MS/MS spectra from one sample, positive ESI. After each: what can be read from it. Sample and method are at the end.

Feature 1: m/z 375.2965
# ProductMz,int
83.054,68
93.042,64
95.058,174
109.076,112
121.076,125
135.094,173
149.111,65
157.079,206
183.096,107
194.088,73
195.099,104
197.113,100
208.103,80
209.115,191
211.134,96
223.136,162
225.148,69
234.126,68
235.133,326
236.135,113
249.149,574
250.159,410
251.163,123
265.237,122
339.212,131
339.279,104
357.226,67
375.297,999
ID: Fragments with one fitting formula: 121.076 C7H9N2+, 109.076 C6H9N2+. No confident formula. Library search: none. Retention 362 s.

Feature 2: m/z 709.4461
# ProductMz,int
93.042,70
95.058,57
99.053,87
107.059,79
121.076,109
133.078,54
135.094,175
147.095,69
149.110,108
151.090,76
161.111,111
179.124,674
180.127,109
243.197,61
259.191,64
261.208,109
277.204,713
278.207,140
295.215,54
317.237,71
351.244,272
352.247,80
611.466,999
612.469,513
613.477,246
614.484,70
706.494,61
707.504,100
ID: Losses from the precursor: H3PO4 to 611.466. Fragments with one fitting formula: 121.076 C7H9N2+. No confident formula. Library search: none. Retention 362 s.

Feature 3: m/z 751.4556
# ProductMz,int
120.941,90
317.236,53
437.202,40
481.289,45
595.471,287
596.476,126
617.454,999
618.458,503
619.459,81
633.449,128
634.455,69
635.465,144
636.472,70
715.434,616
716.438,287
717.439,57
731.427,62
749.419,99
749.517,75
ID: Losses from the precursor: 2 H2O to 715.434. Ion formula probably C39H69NaO10P+. This ion alone may not settle the call. Estimated probability 0.67. Retention 358 s.

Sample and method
Organism: Ramaria formosa
Instrument: impact HD
This injection: material: mushroom fruiting body tissue; extract: methanol; setting: wild collected, mushroom festival, rural
Study: Mount Pisgah Mushrooms 2019 Samples
